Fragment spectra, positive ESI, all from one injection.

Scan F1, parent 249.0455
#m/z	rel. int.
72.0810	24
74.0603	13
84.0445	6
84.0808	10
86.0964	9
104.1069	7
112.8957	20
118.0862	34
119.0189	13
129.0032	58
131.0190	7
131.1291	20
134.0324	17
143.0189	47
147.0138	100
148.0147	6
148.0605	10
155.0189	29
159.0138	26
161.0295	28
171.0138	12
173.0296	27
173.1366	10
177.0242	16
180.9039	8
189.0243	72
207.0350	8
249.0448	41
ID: Neutral losses: C2H4O2 to 189.0243. No formula scored well. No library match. Retention time: 0.3 min.

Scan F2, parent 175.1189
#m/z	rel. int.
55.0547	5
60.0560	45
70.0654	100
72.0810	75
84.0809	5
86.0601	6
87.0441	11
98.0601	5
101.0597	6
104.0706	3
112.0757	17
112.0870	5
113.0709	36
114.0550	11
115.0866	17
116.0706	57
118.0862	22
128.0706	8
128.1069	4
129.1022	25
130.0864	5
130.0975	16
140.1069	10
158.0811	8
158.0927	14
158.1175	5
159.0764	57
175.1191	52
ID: Likely Arginine, NC(N)=NCCCC(N)C(=O)O (C6H14N4O2, [M+H]+). Class: Carboxylic acids and derivatives. Confidence 0.89. Retention time: 0.3 min.
Peak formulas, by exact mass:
- 175.1191: precursor
- 158.0927: C6H12N3O2+ loss of NH3
- 130.0975: C5H12N3O+ loss of CH3NO
- 118.0862: C5H12NO2+ (*CCCC(N)C(=O)O)
- 116.0706: C5H10NO2+ (*CCCC(N)C(=O)O)
- 115.0866: C5H11N2O+ loss of CH4N2O
- 114.0550: C5H8NO2+ loss of CH7N3
- 113.0709: C5H9N2O+ loss of CH6N2O
- 112.0870: C5H10N3+ loss of CH5NO2
- 98.0601: C5H8NO+ loss of CH7N3O
- 87.0441: C4H7O2+ loss of C2H8N4
- 86.0601: C4H8NO+ loss of C2H7N3O
- 84.0809: C5H10N+ loss of CH5N3O2
- 72.0810: C4H10N+
- 70.0654: C4H8N+
- 55.0547: C4H7+
Chance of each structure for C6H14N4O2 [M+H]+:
- Arginine, NC(N)=NCCCC(N)C(=O)O 0.89
- none of these 0.11

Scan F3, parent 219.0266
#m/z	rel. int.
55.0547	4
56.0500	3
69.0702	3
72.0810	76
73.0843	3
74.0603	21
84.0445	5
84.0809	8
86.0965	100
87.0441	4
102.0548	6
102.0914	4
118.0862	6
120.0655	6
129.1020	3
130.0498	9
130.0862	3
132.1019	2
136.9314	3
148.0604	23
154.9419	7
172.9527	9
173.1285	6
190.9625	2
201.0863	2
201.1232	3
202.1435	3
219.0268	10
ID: Fragments with one fitting formula: 130.0498 C5H8NO3+, 102.0548 C4H8NO2+, 74.0603 C3H8NO+. No formula scored well. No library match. Retention time: 0.3 min.

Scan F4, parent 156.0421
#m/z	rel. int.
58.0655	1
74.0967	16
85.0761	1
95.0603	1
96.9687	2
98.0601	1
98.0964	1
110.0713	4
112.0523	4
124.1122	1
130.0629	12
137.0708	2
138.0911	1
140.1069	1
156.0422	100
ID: Tentative composition C3H11NO4P+. A better scan would help confirm this. Retention time: 0.3 min.

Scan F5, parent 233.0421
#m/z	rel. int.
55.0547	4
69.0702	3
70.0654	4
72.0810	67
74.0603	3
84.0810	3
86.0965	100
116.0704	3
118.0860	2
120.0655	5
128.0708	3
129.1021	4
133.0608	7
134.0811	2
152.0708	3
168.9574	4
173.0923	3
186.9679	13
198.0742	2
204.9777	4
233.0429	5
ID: Fragments with one fitting formula: 72.0810 C4H10N+. No formula scored well. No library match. Retention time: 0.3 min.

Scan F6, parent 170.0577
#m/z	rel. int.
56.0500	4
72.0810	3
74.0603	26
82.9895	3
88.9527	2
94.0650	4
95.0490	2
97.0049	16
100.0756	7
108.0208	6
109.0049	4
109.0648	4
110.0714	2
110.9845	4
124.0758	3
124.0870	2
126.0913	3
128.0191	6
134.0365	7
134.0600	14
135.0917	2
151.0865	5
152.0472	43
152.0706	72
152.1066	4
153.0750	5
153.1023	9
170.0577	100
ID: Ion C4H13NO4P+, likely [M+H]+ of C4H12NO4P; structure open. Retention time: 0.3 min.

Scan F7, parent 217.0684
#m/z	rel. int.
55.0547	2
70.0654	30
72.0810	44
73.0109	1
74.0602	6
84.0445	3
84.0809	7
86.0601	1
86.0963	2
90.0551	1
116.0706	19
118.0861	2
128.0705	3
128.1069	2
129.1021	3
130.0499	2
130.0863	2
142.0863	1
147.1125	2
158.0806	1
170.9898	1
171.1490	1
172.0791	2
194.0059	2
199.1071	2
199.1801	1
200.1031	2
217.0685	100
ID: Fragments with one fitting formula: 84.0445 C4H6NO+, 74.0602 C3H8NO+, 70.0654 C4H8N+, 55.0547 C4H7+. No formula scored well. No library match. Retention time: 0.3 min.

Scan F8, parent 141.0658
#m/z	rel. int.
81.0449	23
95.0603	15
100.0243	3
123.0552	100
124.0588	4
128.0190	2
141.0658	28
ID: Tentatively imidazole propionate, O=C(O)CCc1c[nH]cn1 (C6H8N2O2, [M+H]+). Class: Azoles. Confidence 0.53. Retention time: 0.3 min.
Peak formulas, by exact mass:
- 141.0658: precursor
- 123.0552: C6H7N2O+ loss of H2O
- 95.0603: C5H7N2+ loss of CH2O2
- 81.0449: C4H5N2+ loss of C2H4O2
Chance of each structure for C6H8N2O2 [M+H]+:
- imidazole propionate, O=C(O)CCc1c[nH]cn1 0.53
- 2-(1,2-dihydropyrazin-2-yl)acetic acid, O=C(O)CC1C=NC=CN1 0.05
- none of these 0.42

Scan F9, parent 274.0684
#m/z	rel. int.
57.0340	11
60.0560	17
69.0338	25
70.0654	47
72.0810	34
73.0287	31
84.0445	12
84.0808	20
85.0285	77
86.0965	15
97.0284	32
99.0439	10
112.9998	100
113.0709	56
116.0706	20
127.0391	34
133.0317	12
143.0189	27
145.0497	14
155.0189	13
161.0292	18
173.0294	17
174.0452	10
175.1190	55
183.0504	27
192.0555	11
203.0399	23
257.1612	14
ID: Tentative composition C9H17KNO6+. This ion alone may not settle the call. Confidence 0.57. Retention time: 0.3 min.
Peak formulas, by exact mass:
- 145.0497: C6H9O4+
- 127.0391: C6H7O3+
- 116.0706: C5H10NO2+
- 112.9998: C3H6KO2+
- 99.0439: C5H7O2+
- 97.0284: C5H5O2+
- 86.0965: C5H12N+
- 85.0285: C4H5O2+
- 84.0808: C5H10N+
- 84.0445: C4H6NO+
- 73.0287: C3H5O2+
- 72.0810: C4H10N+
- 70.0654: C4H8N+
- 69.0338: C4H5O+
- 57.0340: C3H5O+

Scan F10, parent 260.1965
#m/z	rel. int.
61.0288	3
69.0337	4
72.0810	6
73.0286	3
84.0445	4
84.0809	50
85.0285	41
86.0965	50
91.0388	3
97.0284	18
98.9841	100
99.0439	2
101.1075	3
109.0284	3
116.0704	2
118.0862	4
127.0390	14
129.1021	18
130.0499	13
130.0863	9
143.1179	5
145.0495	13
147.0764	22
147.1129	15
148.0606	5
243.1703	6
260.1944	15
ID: Fragments with one fitting formula: 147.1129 C6H15N2O2+, 147.0764 C5H11N2O3+, 143.1179 C7H15N2O+, 130.0863 C6H12NO2+, 130.0499 C5H8NO3+, 86.0965 C5H12N+, 85.0285 C4H5O2+, 84.0809 C5H10N+, 72.0810 C4H10N+. No formula scored well. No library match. Retention time: 0.3 min.

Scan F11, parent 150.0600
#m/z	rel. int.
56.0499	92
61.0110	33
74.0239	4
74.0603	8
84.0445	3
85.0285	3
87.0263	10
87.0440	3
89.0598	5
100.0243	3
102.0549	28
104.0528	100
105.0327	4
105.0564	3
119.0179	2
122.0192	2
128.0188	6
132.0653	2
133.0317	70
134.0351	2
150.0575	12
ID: Ion C5H12NO2S+, likely [M+H]+ of C5H11NO2S; structure open. Class: Carboxylic acids and derivatives. Confidence 0.86. Retention time: 0.3 min.
Peak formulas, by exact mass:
- 150.0575: precursor
- 133.0317: C5H9O2S+ loss of NH3
- 104.0528: C4H10NS+ loss of CH2O2
- 102.0549: C4H8NO2+ loss of CH4S
- 89.0598: C4H9O2+ loss of CH3NS
- 87.0263: C4H7S+ loss of CH5NO2
- 74.0603: C3H8NO+ loss of C2H4OS
- 74.0239: C2H4NO2+ loss of C3H8S
- 61.0110: C2H5S+ loss of C3H7NO2
- 56.0499: C3H6N+ loss of C2H6O2S
Chance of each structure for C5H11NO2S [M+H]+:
- Methionine, CSCCC(N)C(=O)O 0.15
- none of these 0.85

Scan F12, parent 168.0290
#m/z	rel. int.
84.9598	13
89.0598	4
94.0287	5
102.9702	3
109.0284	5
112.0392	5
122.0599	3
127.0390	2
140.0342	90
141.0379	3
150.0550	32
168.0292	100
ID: Tentative composition C7H6NO4+. Possibly formed in the source. Confidence 0.60. Retention time: 0.3 min.
Peak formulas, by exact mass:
- 168.0292: precursor
- 140.0342: C6H6NO3+ loss of CO
- 112.0392: C5H6NO2+ loss of C2O2
- 109.0284: C6H5O2+ loss of CHNO2
- 94.0287: C5H4NO+ loss of C2H2O3

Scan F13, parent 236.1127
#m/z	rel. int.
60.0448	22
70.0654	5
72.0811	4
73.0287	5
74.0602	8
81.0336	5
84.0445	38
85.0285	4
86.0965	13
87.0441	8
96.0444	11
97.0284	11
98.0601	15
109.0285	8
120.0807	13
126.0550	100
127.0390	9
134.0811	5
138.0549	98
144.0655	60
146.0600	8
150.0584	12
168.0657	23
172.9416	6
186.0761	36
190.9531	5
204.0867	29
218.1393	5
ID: Likely Methyl 2-acetamido-2-deoxy-glucopyranoside, COC1OC(CO)C(O)C(O)C1NC(C)=O or a close isomer (C9H17NO6, [M+H]+). Class: Organooxygen compounds. Confidence 0.82. Retention time: 0.4 min.
Peak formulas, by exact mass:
- 204.0867: C8H14NO5+ loss of CH4O
- 186.0761: C8H12NO4+ loss of CH6O2
- 168.0657: C8H10NO3+ loss of CH8O3
- 146.0600: C9H8NO+ loss of H10O5
- 144.0655: C6H10NO3+ loss of C3H8O3
- 138.0549: C7H8NO2+ loss of C2H10O4
- 134.0811: C5H12NO3+
- 127.0390: C6H7O3+
- 126.0550: C6H8NO2+
- 120.0807: C8H10N+
- 109.0285: C6H5O2+
- 98.0601: C5H8NO+
- 97.0284: C5H5O2+
- 96.0444: C5H6NO+
- 87.0441: C4H7O2+
- 86.0965: C5H12N+
- 84.0445: C4H6NO+
- 81.0336: C5H5O+
- 74.0602: C3H8NO+
- 73.0287: C3H5O2+
- 70.0654: C4H8N+
- 60.0448: C2H6NO+
Chance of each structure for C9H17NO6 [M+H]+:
- Methyl 2-acetamido-2-deoxy-glucopyranoside, COC1OC(CO)C(O)C(O)C1NC(C)=O 0.29
- COC1OC(CO)C(O)C(NC(C)=O)C1O 0.04
- COC1OC(C(O)CO)C(O)C1NC(C)=O 0.03
- none of these 0.64

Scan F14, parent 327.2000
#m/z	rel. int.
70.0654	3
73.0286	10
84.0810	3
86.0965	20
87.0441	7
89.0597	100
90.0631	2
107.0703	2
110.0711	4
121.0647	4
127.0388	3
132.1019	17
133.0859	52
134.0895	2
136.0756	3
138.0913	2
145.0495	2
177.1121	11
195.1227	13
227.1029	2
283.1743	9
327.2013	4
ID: Fragments with one fitting formula: 133.0859 C6H13O3+, 132.1019 C6H14NO2+, 89.0597 C4H9O2+, 87.0441 C4H7O2+, 86.0965 C5H12N+, 73.0286 C3H5O2+. No formula scored well. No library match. Retention time: 0.4 min.

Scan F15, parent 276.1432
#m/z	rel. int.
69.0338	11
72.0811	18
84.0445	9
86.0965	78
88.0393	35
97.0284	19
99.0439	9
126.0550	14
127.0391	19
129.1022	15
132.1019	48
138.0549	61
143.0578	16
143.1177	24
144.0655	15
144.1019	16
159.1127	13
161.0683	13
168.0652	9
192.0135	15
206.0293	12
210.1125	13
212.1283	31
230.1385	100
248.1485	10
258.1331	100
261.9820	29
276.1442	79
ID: Tentative composition C12H22NO6+. A better scan would help confirm this. Confidence 0.89. Retention time: 0.4 min.
Peak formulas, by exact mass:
- 276.1442: precursor
- 258.1331: C12H20NO5+ loss of H2O
- 248.1485: C11H22NO5+ loss of CO
- 230.1385: C11H20NO4+ loss of CH2O2
- 212.1283: C11H18NO3+ loss of CH2O2 + H2O
- 210.1125: C11H16NO3+ loss of CH6O3
- 144.1019: C7H14NO2+
- 144.0655: C6H10NO3+
- 138.0549: C7H8NO2+
- 132.1019: C6H14NO2+
- 127.0391: C6H7O3+
- 126.0550: C6H8NO2+
- 99.0439: C5H7O2+
- 97.0284: C5H5O2+
- 88.0393: C3H6NO2+
- 86.0965: C5H12N+
- 84.0445: C4H6NO+
- 72.0811: C4H10N+
- 69.0338: C4H5O+
Chance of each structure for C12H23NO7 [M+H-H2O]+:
- CC(C)CC(NC(C=O)C(O)C(O)C(O)CO)C(=O)O 0.20
- CC(C)CC(NCC(=O)C(O)C(O)C(O)CO)C(=O)O 0.05
- none of these 0.75

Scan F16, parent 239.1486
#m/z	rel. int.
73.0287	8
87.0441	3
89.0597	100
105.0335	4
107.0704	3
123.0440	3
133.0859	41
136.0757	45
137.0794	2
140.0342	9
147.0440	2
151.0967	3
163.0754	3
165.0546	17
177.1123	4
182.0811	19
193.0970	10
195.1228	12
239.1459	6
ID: Likely pentaethylene glycol, OCCOCCOCCOCCOCCO (C10H22O6, [M+H]+). Class: Organooxygen compounds. Confidence 0.73. Retention time: 0.4 min.
Peak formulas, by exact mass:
- 195.1228: C8H19O5+ loss of C2H4O
- 177.1123: C8H17O4+ (*CCOCCOCCOCCO)
- 133.0859: C6H13O3+ (*CCOCCOCCO)
- 89.0597: C4H9O2+ (*CCOCCO)
- 73.0287: C3H5O2+
Chance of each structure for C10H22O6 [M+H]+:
- pentaethylene glycol, OCCOCCOCCOCCOCCO 0.73
- none of these 0.27

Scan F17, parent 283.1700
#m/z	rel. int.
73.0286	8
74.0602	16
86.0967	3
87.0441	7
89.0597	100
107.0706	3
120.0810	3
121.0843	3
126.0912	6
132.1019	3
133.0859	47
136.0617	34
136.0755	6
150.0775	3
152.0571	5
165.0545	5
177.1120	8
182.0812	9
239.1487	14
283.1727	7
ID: Fragments with one fitting formula: 136.0617 C5H6N5+, 133.0859 C6H13O3+, 89.0597 C4H9O2+, 87.0441 C4H7O2+, 74.0602 C3H8NO+, 73.0286 C3H5O2+. No formula scored well. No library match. Retention time: 0.4 min.

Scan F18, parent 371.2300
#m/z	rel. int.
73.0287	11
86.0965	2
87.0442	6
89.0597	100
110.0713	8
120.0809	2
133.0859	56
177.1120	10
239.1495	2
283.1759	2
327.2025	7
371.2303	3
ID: Likely Octaethylene glycol, OCCOCCOCCOCCOCCOCCOCCOCCO or a close isomer (C16H34O9, [M+H]+). Confidence 0.77. Retention time: 0.4 min.
Peak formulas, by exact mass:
- 371.2303: precursor
- 327.2025: C14H31O8+ loss of C2H4O
- 177.1120: C8H17O4+
- 133.0859: C6H13O3+
- 89.0597: C4H9O2+
- 87.0442: C4H7O2+
- 73.0287: C3H5O2+
Chance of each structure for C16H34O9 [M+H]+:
- Octaethylene glycol, OCCOCCOCCOCCOCCOCCOCCOCCO 0.46
- none of these 0.54

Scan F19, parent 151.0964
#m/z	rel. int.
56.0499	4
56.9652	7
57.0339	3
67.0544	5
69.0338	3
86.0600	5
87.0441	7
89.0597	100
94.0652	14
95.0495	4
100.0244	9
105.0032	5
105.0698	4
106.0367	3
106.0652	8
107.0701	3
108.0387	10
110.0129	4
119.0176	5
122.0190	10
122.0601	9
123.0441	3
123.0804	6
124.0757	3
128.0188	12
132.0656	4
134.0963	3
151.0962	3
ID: Ion C6H15O4+, likely [M+H]+ of C6H14O4; structure open. Confidence 0.81. Retention time: 0.4 min.
Peak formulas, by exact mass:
- 151.0962: precursor
- 89.0597: C4H9O2+ loss of C2H6O2
- 87.0441: C4H7O2+ loss of C2H8O2
- 67.0544: C5H7+ loss of CH8O4
Chance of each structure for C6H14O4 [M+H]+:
- Triethylene glycol, OCCOCCOCCO 0.47
- none of these 0.53

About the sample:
Source given for the study: environmental samples
Acquired on: Q Exactive
Preparation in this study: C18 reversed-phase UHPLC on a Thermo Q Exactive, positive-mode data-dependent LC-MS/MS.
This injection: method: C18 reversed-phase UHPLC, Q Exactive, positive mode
Data set: EMP 500 Metabolomics
MassIVE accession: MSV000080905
